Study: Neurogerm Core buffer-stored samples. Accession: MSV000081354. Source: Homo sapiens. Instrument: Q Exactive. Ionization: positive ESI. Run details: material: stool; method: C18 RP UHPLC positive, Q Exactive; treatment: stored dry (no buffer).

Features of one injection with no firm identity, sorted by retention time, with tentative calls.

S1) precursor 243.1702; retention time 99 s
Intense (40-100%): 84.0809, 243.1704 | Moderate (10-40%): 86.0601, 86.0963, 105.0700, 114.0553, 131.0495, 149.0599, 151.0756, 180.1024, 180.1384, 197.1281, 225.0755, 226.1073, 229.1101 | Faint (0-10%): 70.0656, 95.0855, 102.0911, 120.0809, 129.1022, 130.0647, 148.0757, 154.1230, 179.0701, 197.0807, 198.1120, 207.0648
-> Likely formula C12H22N2O3 ([M+H]+, ion C12H23N2O3+). Likely class: Carboxylic acids and derivatives. Estimated probability 0.82.
Possible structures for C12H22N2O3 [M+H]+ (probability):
- 6-amino-2-(hex-2-enoylamino)hexanoic acid, CCCC=CC(=O)NC(CCCCN)C(=O)O (in silico) (13%)
- 6-amino-2-(cyclopentanecarbonylamino)hexanoic acid, NCCCCC(NC(=O)C1CCCC1)C(=O)O (5%)
- CCC(C)C(NC(=O)C1(N)CCCC1)C(=O)O (3%)
- not listed (79%)
Assigned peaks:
- 70.0656: C4H8N+
- 84.0809: C5H10N+
- 86.0601: C4H8NO+
- 86.0963: C5H12N+
- 95.0855: C7H11+
- 102.0911: C5H12NO+
- 105.0700: C8H9+
- 114.0553: C5H8NO2+
- 120.0809: C8H10N+
- 129.1022: C6H13N2O+
- 130.0647: C9H8N+
- 131.0495: C9H7O+
- 148.0757: C9H10NO+ (C3H13NO2 lost)
- 151.0756: C9H11O2+ (C3H12N2O lost)
- 154.1230: C9H16NO+ (C3H7NO2 lost)
- 180.1024: C10H14NO2+ (C2H9NO lost)
- 180.1384: C11H18NO+ (CH5NO2 lost)
- 197.1281: C10H17N2O2+ (C2H6O lost)
- 198.1120: C10H16NO3+ (C2H7N lost)
- 243.1704: C12H23N2O3+ (precursor)

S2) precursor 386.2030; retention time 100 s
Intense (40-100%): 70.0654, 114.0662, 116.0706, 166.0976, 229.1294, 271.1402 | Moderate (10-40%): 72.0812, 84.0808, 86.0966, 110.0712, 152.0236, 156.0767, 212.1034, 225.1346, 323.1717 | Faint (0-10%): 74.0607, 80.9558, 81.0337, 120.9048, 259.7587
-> By mass alone: 156.0767 C6H10N3O2+, 116.0706 C5H10NO2+, 114.0662 C4H8N3O+, 110.0712 C5H8N3+, 86.0966 C5H12N+, 84.0808 C5H10N+, 81.0337 C5H5O+, 74.0607 C3H8NO+, 72.0812 C4H10N+, 70.0654 C4H8N+. Often a marker: 110.0712 (histidine immonium), 86.0966 (leucine or isoleucine immonium), 84.0808 (lysine or pipecolate immonium); isomers are possible. Candidate ion formulas, none certain: C16H28N5O6+ 0.13. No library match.

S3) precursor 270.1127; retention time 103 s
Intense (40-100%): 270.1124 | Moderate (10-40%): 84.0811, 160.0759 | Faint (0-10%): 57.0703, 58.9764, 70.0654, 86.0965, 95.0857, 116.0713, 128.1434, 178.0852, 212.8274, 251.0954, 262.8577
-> Candidate ion formulas, none certain: C16H16NO3+ 0.84. The first would be C16H15NO3 as [M+H]+. Under C16H16NO3+: peaks explained: 160.0759 C10H10NO+, 116.0713 C5H10NO2+, 95.0857 C7H11+, 84.0811 C5H10N+, 70.0654 C4H8N+, 57.0703 C4H9+. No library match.

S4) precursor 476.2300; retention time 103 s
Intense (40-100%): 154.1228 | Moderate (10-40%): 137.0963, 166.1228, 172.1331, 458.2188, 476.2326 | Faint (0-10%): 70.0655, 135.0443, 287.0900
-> Mass differences fit H2O to 458.2188. By mass alone: 166.1228 C10H16NO+, 154.1228 C9H16NO+, 137.0963 C9H13O+, 70.0655 C4H8N+. No confident formula. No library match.

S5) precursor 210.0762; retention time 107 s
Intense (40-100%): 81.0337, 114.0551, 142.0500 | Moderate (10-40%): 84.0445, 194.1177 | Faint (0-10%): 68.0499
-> [M+H]+ of C10H11NO4; best candidate, uncertain: 1-(furan-2-ylmethyl)-5-oxopyrrolidine-2-carboxylic acid, O=C(O)C1CCC(=O)N1Cc1ccco1. Likely class: Carboxylic acids and derivatives. Estimated probability 0.63.
Possible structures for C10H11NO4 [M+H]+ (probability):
- 1-(furan-2-ylmethyl)-5-oxopyrrolidine-2-carboxylic acid, O=C(O)C1CCC(=O)N1Cc1ccco1 (63%)
- 1-(2-furylmethyl)-5-oxopyrrolidine-3-carboxylic acid, O=C(O)C1CC(=O)N(Cc2ccco2)C1 (6%)
- 5-oxo-1-(2H-pyran-2-yl)pyrrolidine-2-carboxylic acid, O=C(O)C1CCC(=O)N1C1C=CC=CO1 (3%)
- not listed (28%)
Assigned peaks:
- 68.0499: C4H6N+
- 81.0337: C5H5O+
- 84.0445: C4H6NO+
- 114.0551: C5H8NO2+ (C5H4O2 lost)
- 142.0500: C6H8NO3+ (C4H4O lost)

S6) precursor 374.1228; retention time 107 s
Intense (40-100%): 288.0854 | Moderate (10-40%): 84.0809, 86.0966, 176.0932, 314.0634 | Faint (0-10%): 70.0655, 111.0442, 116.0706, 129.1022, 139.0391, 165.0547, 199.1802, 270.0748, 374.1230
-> By mass alone: 139.0391 C7H7O3+, 129.1022 C6H13N2O+, 116.0706 C5H10NO2+, 111.0442 C6H7O2+, 86.0966 C5H12N+, 84.0809 C5H10N+, 70.0655 C4H8N+. Often a marker: 86.0966 (leucine or isoleucine immonium); isomers are possible. No confident formula. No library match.

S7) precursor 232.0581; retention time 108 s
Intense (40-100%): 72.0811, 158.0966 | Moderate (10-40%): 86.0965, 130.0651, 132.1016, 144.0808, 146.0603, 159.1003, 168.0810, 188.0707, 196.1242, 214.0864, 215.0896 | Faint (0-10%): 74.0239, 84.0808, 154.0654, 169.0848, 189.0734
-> Composition C10H11NNaO4+; not identified further. This ion alone may not settle the call. Some main peaks are unassigned, so the spectrum may be mixed.

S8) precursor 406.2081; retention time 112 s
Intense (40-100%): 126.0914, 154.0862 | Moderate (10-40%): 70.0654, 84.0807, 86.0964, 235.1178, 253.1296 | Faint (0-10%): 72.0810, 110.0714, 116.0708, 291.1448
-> By mass alone: 154.0862 C8H12NO2+, 126.0914 C7H12NO+, 86.0964 C5H12N+, 84.0807 C5H10N+, 72.0810 C4H10N+, 70.0654 C4H8N+. Often a marker: 84.0807 (lysine or pipecolate immonium); isomers are possible. Candidate ion formulas, none certain: C19H36NO4S2+ 0.33; C18H32NO9+ 0.33. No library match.

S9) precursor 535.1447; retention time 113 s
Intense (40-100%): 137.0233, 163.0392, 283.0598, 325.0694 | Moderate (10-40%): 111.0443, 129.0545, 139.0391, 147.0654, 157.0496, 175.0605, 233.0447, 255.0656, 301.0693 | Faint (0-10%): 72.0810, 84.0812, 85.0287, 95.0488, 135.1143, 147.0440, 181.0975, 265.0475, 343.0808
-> By mass alone: 139.0391 C7H7O3+, 129.0545 C6H9O3+, 111.0443 C6H7O2+, 85.0287 C4H5O2+, 84.0812 C5H10N+, 72.0810 C4H10N+. No confident formula. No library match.

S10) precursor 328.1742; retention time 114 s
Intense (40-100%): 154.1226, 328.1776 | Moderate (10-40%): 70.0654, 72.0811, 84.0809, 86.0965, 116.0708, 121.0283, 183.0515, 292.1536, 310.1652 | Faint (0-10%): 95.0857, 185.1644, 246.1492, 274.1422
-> Mass differences fit 2 H2O to 292.1536. Candidate ion formulas, none certain: C16H26NO6+ 0.89. Under C16H26NO6+: peaks explained: 310.1652 C16H24NO5+, 292.1536 C16H22NO4+, 246.1492 C15H20NO2+, 154.1226 C9H16NO+, 121.0283 C7H5O2+, 116.0708 C5H10NO2+, 95.0857 C7H11+, 86.0965 C5H12N+, 84.0809 C5H10N+, 72.0811 C4H10N+, 70.0654 C4H8N+. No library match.

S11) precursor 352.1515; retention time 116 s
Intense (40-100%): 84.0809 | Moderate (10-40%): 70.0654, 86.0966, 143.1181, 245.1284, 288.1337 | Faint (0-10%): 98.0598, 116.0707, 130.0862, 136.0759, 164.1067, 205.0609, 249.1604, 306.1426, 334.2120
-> Tentative composition C16H22N3O6+. The call may need more than this one scan. Estimated probability 0.57.
Possible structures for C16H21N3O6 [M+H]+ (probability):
- Phe-Glu-Gly, NC(Cc1ccccc1)C(=O)NC(CCC(=O)O)C(=O)NCC(=O)O (40%)
- not listed (60%)
Assigned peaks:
- 70.0654: C4H8N+
- 84.0809: C5H10N+
- 86.0966: C5H12N+
- 98.0598: C5H8NO+
- 116.0707: C5H10NO2+
- 130.0862: C6H12NO2+
- 136.0759: C8H10NO+
- 143.1181: C7H15N2O+
- 164.1067: C10H14NO+
- 205.0609: C10H9N2O3+
- 245.1284: C14H17N2O2+
- 249.1604: C14H21N2O2+
- 288.1337: C15H18N3O3+ (CH2O2 + H2O lost)

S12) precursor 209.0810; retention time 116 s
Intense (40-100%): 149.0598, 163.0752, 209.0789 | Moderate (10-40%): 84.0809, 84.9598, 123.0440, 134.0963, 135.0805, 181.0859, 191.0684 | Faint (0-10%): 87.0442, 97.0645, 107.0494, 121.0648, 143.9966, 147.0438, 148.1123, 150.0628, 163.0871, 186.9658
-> Mass differences fit CO to 181.0859, CH2O2 to 163.0752, C2H4O2 to 149.0598, C2H2O3 to 135.0805. By mass alone: 135.0805 C9H11O+, 123.0440 C7H7O2+, 121.0648 C8H9O+. No confident formula. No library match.

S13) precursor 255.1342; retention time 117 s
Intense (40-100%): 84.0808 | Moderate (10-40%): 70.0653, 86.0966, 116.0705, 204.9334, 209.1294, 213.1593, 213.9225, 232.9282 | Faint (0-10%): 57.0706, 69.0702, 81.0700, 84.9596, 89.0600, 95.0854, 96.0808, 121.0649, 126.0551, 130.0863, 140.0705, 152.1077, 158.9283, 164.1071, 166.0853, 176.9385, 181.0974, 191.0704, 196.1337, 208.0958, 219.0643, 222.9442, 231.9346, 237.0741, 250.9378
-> Tentative composition C12H19N2O4+. Likely class: Carboxylic acids and derivatives. Estimated probability 0.57.
Assigned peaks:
- 57.0706: C4H9+
- 69.0702: C5H9+
- 70.0653: C4H8N+
- 81.0700: C6H9+
- 84.0808: C5H10N+
- 86.0966: C5H12N+
- 89.0600: C4H9O2+
- 95.0854: C7H11+
- 96.0808: C6H10N+
- 116.0705: C5H10NO2+
- 121.0649: C8H9O+
- 126.0551: C6H8NO2+
- 130.0863: C6H12NO2+
- 140.0705: C7H10NO2+
- 152.1077: C9H14NO+
- 164.1071: C10H14NO+ (C2H5NO3 lost)
- 181.0974: C9H13N2O2+ (C3H6O2 lost)
- 191.0704: C11H11O3+ (CH8N2O lost)
- 196.1337: C11H18NO2+ (CHNO2 lost)
- 208.0958: C11H14NO3+ (CH5NO lost)
- 209.1294: C11H17N2O2+ (CH2O2 lost)

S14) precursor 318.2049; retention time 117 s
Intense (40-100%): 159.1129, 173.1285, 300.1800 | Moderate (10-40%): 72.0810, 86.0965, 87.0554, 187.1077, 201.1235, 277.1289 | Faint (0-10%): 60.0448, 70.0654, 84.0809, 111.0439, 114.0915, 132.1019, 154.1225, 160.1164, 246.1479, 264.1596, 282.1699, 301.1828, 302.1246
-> By mass alone: 132.1019 C6H14NO2+, 114.0915 C6H12NO+, 87.0554 C3H7N2O+, 86.0965 C5H12N+, 84.0809 C5H10N+, 72.0810 C4H10N+, 70.0654 C4H8N+, 60.0448 C2H6NO+. Often a marker: 86.0965 (leucine or isoleucine immonium); isomers are possible. No confident formula. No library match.

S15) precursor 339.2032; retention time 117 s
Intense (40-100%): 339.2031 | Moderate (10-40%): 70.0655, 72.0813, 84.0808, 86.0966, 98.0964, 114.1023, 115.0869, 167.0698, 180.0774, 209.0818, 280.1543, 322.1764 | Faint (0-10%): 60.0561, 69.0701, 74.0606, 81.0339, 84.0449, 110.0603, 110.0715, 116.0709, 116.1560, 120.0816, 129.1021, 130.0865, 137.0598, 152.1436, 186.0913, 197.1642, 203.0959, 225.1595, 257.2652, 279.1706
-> Tentative composition C16H27N4O4+. Estimated probability 0.71.
Assigned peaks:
- 69.0701: C5H9+
- 70.0655: C4H8N+
- 72.0813: C4H10N+
- 74.0606: C3H8NO+
- 81.0339: C5H5O+
- 84.0449: C4H6NO+
- 84.0808: C5H10N+
- 86.0966: C5H12N+
- 98.0964: C6H12N+
- 110.0603: C6H8NO+
- 110.0715: C5H8N3+
- 114.1023: C5H12N3+
- 115.0869: C5H11N2O+
- 116.0709: C5H10NO2+
- 120.0816: C8H10N+
- 129.1021: C6H13N2O+
- 130.0865: C6H12NO2+
- 137.0598: C8H9O2+
- 152.1436: C10H18N+
- 167.0698: C9H11O3+
- 180.0774: C8H10N3O2+
- 186.0913: C12H12NO+
- 197.1642: C11H21N2O+
- 209.0818: C11H13O4+
- 225.1595: C12H21N2O2+
- 279.1706: C15H23N2O3+ (CH4N2O lost)
- 280.1543: C15H22NO4+ (CH5N3 lost)
- 322.1764: C16H24N3O4+ (NH3 lost)
- 339.2031: C16H27N4O4+ (precursor)

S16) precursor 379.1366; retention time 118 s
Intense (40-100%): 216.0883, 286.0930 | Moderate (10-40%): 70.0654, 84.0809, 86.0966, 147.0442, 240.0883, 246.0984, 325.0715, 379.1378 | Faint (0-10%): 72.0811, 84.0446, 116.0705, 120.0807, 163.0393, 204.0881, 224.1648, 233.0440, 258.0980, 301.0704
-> Likely formula C15H18N6O6 ([M+H]+, ion C15H19N6O6+). Estimated probability 0.87.
Possible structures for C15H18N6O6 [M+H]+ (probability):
- COC(=O)NC(C(=O)O)C(O)Cc1c(C)nc2n(C)c3nc[nH]c3c(=O)n12 (in silico) (22%)
- not listed (78%)
Assigned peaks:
- 70.0654: C4H8N+
- 72.0811: C4H10N+
- 84.0446: C4H6NO+
- 84.0809: C5H10N+
- 86.0966: C5H12N+
- 116.0705: C5H10NO2+
- 120.0807: C8H10N+
- 147.0442: C9H7O2+
- 163.0393: C9H7O3+
- 204.0881: C9H10N5O+
- 216.0883: C10H10N5O+
- 240.0883: C12H10N5O+
- 286.0930: C13H12N5O3+ (C2H7NO3 lost)
- 379.1378: C15H19N6O6+ (precursor)
